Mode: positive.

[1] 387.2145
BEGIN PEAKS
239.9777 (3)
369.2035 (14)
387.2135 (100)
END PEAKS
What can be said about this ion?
Composition C21H32NaO5+; not identified further. This scan alone may not settle the call. Retention time: 265 s.
Fragment ions: m/z 387.2135 C21H32NaO5+ (precursor); m/z 369.2035 C21H30NaO4+ loss of H2O

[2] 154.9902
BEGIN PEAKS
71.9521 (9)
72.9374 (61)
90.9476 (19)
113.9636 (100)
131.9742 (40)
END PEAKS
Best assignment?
Reads as inorganic or metal-containing ion. Retention time: 208 s.

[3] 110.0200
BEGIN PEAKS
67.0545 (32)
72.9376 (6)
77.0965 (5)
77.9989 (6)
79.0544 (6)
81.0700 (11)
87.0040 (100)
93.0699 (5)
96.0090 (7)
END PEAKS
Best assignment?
Reads as magnesium adduct ion (MgC2H4N3O+). This scan alone may not settle the call. Retention time: 221 s.

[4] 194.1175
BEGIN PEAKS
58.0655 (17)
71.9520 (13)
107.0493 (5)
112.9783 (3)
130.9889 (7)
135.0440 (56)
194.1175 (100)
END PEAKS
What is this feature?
Likely formula C11H16NO2 ([M]+, ion C11H16NO2+). Retention time: 207 s.
Fragment ions: m/z 194.1175 C11H16NO2+ (precursor); m/z 135.0440 C8H7O2+ loss of C3H9N; m/z 107.0493 C7H7O+ loss of C4H9NO; m/z 58.0655 C3H8N+
Ranked candidates for C11H16NO2 [M]+: (4-carboxyphenyl)methyl-trimethylazanium, C[N+](C)(C)Cc1ccc(C(=O)O)cc1 48%; (3-carboxyphenyl)methyl-trimethylazanium, C[N+](C)(C)Cc1cccc(C(=O)O)c1 3%; none of these 49%

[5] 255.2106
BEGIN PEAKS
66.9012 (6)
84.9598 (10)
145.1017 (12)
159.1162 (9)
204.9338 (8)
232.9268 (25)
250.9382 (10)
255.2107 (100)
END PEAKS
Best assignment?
Ion formula probably C19H27+. This scan alone may not settle the call. Retention time: 223 s.

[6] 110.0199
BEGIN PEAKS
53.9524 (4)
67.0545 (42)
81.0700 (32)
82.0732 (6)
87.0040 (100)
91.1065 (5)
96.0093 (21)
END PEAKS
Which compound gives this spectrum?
Reads as magnesium adduct ion (MgC2H4N3O+). This scan alone may not settle the call. Retention time: 232 s.

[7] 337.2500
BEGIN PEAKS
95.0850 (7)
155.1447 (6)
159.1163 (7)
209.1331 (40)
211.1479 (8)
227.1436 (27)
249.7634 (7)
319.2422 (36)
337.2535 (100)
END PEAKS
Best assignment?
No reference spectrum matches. Formula: undetermined. By mass alone: 159.1163 C12H15+, 95.0850 C7H11+. Retention time: 263 s.

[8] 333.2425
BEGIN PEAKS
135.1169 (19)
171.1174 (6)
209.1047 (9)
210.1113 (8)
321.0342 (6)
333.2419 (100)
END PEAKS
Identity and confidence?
Likely formula C21H32O3 ([M+H]+, ion C21H33O3+). Retention time: 227 s.
Fragment ions: m/z 333.2419 C21H33O3+ (precursor); m/z 171.1174 C13H15+; m/z 135.1169 C10H15+
Ranked candidates for C21H32O3 [M+H]+: 11-Hydroxyhexahydrocannabinol, CCCCCc1cc(O)c2c(c1)OC(C)(C)C1CCC(CO)CC21 40%; 8-Hydroxyhexahydrocannabinol, CCCCCc1cc(O)c2c(c1)OC(C)(C)C1CC(O)C(C)CC21 11%; 9-Hydroxyhexahydrocannabinol, CCCCCc1cc(O)c2c(c1)OC(C)(C)C1CCC(C)(O)CC21 6%; none of these 43%

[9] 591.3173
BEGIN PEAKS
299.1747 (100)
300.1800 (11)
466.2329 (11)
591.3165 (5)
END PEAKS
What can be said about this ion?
Ion formula probably C33H43N4O6+. Retention time: 242 s.
Fragment ions: m/z 591.3165 C33H43N4O6+ (precursor); m/z 466.2329 C26H32N3O5+; m/z 299.1747 C18H23N2O2+

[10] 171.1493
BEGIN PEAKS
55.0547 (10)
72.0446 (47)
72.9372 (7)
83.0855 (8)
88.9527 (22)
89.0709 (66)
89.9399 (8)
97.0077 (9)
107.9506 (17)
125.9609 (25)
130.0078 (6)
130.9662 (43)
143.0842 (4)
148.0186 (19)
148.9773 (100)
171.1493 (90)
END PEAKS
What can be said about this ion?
Ion formula probably C9H19N2O+. Much of the strong signal is not assigned to this ion. Retention time: 228 s.

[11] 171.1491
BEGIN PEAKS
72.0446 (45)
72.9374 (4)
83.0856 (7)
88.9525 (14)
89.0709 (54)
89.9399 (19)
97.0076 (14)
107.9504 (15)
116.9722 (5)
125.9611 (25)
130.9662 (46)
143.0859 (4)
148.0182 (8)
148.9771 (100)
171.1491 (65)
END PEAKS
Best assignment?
Ion formula probably C9H19N2O+. Much of the strong signal is not assigned to this ion. Retention time: 206 s.

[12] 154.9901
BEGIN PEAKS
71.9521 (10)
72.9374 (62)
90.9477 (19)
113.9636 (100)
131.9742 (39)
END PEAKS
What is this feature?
Reads as inorganic or metal-containing ion. Retention time: 235 s.

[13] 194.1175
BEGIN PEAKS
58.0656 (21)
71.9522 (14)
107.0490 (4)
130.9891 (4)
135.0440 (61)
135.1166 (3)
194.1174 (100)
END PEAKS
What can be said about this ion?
Likely formula C11H16NO2 ([M]+, ion C11H16NO2+). Retention time: 272 s.
Fragment ions: m/z 194.1174 C11H16NO2+ (precursor); m/z 135.1166 C10H15+ loss of CHNO2; m/z 135.0440 C8H7O2+ loss of C3H9N; m/z 107.0490 C7H7O+ loss of C4H9NO; m/z 58.0656 C3H8N+
Ranked candidates for C11H16NO2 [M]+: (4-carboxyphenyl)methyl-trimethylazanium, C[N+](C)(C)Cc1ccc(C(=O)O)cc1 48%; (3-carboxyphenyl)methyl-trimethylazanium, C[N+](C)(C)Cc1cccc(C(=O)O)c1 3%; none of these 49%

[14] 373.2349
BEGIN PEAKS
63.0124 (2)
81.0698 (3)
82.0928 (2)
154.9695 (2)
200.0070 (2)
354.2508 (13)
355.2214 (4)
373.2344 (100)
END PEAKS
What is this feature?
Ion formula probably C21H34NaO4+. Retention time: 236 s.

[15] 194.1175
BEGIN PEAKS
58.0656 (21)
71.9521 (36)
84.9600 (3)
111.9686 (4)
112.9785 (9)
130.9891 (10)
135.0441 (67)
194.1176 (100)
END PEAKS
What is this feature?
Likely formula C11H16NO2 ([M]+, ion C11H16NO2+). Retention time: 238 s.
Fragment ions: m/z 194.1176 C11H16NO2+ (precursor); m/z 135.0441 C8H7O2+ loss of C3H9N; m/z 58.0656 C3H8N+
Ranked candidates for C11H16NO2 [M]+: (4-carboxyphenyl)methyl-trimethylazanium, C[N+](C)(C)Cc1ccc(C(=O)O)cc1 48%; (3-carboxyphenyl)methyl-trimethylazanium, C[N+](C)(C)Cc1cccc(C(=O)O)c1 3%; none of these 49%

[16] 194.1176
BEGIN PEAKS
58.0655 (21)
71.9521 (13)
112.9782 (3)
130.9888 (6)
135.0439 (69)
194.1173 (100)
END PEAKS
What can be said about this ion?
Likely formula C11H16NO2 ([M]+, ion C11H16NO2+). Retention time: 228 s.
Fragment ions: m/z 194.1173 C11H16NO2+ (precursor); m/z 135.0439 C8H7O2+ loss of C3H9N; m/z 58.0655 C3H8N+
Ranked candidates for C11H16NO2 [M]+: (4-carboxyphenyl)methyl-trimethylazanium, C[N+](C)(C)Cc1ccc(C(=O)O)cc1 48%; (3-carboxyphenyl)methyl-trimethylazanium, C[N+](C)(C)Cc1cccc(C(=O)O)c1 3%; none of these 49%

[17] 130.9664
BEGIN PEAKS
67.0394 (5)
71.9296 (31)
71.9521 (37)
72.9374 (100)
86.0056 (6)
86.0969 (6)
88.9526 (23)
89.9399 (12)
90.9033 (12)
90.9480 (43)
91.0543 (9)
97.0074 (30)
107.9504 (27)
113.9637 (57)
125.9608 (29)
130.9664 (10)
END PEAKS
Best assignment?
Reads as inorganic or metal-containing ion. Retention time: 230 s.

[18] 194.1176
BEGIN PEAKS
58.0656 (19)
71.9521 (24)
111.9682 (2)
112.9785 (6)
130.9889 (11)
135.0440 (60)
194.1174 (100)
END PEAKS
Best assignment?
Likely formula C11H16NO2 ([M]+, ion C11H16NO2+). Retention time: 249 s.
Fragment ions: m/z 194.1174 C11H16NO2+ (precursor); m/z 135.0440 C8H7O2+ loss of C3H9N; m/z 58.0656 C3H8N+
Ranked candidates for C11H16NO2 [M]+: (4-carboxyphenyl)methyl-trimethylazanium, C[N+](C)(C)Cc1ccc(C(=O)O)cc1 48%; (3-carboxyphenyl)methyl-trimethylazanium, C[N+](C)(C)Cc1cccc(C(=O)O)c1 3%; none of these 49%

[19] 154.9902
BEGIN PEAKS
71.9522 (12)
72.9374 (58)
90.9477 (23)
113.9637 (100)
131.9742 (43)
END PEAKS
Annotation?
Reads as inorganic or metal-containing ion. Retention time: 257 s.

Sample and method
Organism or sample type: Rattus
Acquired on: Q Exactive
Preparation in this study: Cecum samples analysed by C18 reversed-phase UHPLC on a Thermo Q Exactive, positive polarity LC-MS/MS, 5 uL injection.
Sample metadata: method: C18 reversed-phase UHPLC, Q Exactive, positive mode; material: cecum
Title: SEED - Rat Cecum
Accession: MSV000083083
